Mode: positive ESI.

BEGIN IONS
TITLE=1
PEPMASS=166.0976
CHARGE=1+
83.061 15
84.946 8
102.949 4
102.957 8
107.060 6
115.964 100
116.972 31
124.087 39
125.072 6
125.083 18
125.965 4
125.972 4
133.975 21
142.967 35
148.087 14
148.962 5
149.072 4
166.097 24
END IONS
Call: Tentative composition C8H12N3O+. This scan alone may not settle the call. Some main peaks are unassigned, so the spectrum may be mixed. Eluted at 529 s.

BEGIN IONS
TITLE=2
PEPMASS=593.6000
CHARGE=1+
59.050 6 C3H7O+
62.940 5
169.156 6
184.074 8
222.034 7
254.163 7
259.918 7
264.270 11 C18H34N+
282.280 9 C18H36NO+
292.298 10
309.327 27 C20H41N2+
310.310 100 C20H40NO+
327.338 8 C20H43N2O+
427.755 7
END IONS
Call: Likely CCCCCCCCCCCCCCCCCC(=O)NCCNC(=O)CCCCCCCCCCCCCCCCC or a close isomer (C38H76N2O2, [M+H]+). Class: Fatty Acyls. Eluted at 525 s.
Possible structures for C38H76N2O2 [M+H]+ (probability): CCCCCCCCCCCCCCCCCC(=O)NCCNC(=O)CCCCCCCCCCCCCCCCC, p=0.71; none of these, p=0.29

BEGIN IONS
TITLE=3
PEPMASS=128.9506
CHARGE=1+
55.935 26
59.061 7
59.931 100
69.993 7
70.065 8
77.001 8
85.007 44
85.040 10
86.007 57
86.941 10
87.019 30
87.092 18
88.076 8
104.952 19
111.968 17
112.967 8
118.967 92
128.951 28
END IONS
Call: Reads as inorganic or metal-containing ion. Eluted at 536 s.

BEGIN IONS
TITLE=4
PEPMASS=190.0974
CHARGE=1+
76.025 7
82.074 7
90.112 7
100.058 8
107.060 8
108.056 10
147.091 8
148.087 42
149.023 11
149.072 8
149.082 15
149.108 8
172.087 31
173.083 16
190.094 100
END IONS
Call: Neutral losses: H2O to 172.087, C2H2O to 148.087, HNCO to 147.091. Fragments with one fitting formula: 172.087 C10H10N3+, 149.082 C7H9N4+, 148.087 C8H10N3+, 147.091 C9H11N2+, 107.060 C6H7N2+. Eluted at 535 s.

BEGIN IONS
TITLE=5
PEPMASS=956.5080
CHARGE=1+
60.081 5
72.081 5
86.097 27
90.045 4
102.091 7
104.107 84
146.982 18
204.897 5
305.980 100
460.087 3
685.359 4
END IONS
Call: Fragments with one fitting formula: 104.107 C5H14NO+, 102.091 C5H12NO+, 86.097 C5H12N+, 72.081 C4H10N+, 60.081 C3H10N+. Often a marker: 104.107 (choline), 86.097 (leucine or isoleucine immonium); isomers are possible. Eluted at 537 s.

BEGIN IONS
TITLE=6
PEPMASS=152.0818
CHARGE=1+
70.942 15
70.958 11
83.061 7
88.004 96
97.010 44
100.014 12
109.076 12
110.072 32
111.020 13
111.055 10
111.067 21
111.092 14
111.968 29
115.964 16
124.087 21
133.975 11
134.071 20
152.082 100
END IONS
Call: Tentative composition C7H10N3O+. Eluted at 537 s.

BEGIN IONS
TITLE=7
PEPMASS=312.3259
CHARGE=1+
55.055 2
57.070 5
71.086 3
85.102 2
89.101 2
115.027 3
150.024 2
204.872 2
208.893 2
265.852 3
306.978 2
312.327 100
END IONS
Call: Tentative composition C20H42NO+. Eluted at 525 s.

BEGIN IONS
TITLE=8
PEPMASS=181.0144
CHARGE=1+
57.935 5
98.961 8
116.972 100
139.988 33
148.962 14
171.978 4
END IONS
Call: Reads as inorganic or metal-containing ion. Eluted at 532 s.

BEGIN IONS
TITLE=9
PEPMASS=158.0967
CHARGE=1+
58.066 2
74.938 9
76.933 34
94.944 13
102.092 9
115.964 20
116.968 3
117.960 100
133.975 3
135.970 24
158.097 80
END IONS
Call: Reads as inorganic or metal-containing ion. Eluted at 532 s.

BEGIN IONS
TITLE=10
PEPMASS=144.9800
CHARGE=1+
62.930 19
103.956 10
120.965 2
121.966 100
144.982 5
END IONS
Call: Reads as inorganic or metal-containing ion. This scan alone may not settle the call. Eluted at 530 s.

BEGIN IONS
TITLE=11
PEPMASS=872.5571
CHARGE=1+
86.097 24 C5H12N+
95.086 6 C7H11+
115.113 5 C7H15O+
154.179 7
162.956 11 C2H5KO4P+
184.073 100
185.841 5
193.038 7
223.892 5
243.930 7
298.741 6
846.189 6
END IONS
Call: Ion C48H84KNO8P+, likely [M+K]+ of C48H84NO8P; structure open. This ion alone may not settle the call. Eluted at 527 s.

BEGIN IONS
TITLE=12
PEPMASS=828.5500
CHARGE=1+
69.046 4
71.073 4
71.086 4
80.080 4
81.070 4 C6H9+
86.097 38 C5H12N+
146.982 23 C2H5NaO4P+
184.073 100
185.075 5
264.269 6 C18H34N+
397.888 6
617.639 5
645.488 7
772.280 5
END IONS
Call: Tentative composition C46H80NNaO8P+. Class: Glycerophospholipids. Eluted at 528 s.

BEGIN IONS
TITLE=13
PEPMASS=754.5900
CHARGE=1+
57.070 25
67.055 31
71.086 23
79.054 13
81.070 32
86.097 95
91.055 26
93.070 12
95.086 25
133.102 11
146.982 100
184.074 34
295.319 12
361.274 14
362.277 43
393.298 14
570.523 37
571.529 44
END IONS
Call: Fragments with one fitting formula: 133.102 C10H13+, 95.086 C7H11+, 93.070 C7H9+, 91.055 C7H7+, 86.097 C5H12N+, 81.070 C6H9+, 79.054 C6H7+, 71.086 C5H11+, 67.055 C5H7+, 57.070 C4H9+. Often a marker: 91.055 (benzyl or tropylium); isomers are possible. Eluted at 523 s.

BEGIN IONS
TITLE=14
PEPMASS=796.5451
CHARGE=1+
57.070 3
67.055 5 C5H7+
69.070 3
79.054 3
81.070 10 C6H9+
86.097 35 C5H12N+
93.070 3
95.086 13 C7H11+
121.102 4
146.982 34
184.074 46 C5H15NO4P+
252.268 14 C17H34N+
264.269 100 C18H34N+
265.272 11
282.279 3
613.475 18 C39H66O3P+
616.604 4
691.144 3
END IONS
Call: Ion C44H79NO9P+, likely [M+H]+ of C44H78NO9P; structure open. This scan alone may not settle the call. Eluted at 531 s.

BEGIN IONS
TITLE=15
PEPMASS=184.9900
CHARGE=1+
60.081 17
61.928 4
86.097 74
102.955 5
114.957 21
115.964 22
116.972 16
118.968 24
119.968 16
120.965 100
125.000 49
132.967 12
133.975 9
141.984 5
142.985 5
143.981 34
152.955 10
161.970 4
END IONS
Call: Reads as inorganic or metal-containing ion. Eluted at 521 s.

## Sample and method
Sample origin: Mus musculus
MS platform: Q Exactive
Preparation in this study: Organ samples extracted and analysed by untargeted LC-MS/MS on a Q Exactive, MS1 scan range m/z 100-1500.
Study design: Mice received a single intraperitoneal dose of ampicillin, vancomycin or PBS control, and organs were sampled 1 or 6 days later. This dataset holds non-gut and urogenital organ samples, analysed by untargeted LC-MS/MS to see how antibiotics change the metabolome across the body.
Sex: female
Material: heart
Data set: ABX 3D Mouse Plates 22-28
Tags: 3DMouse
MassIVE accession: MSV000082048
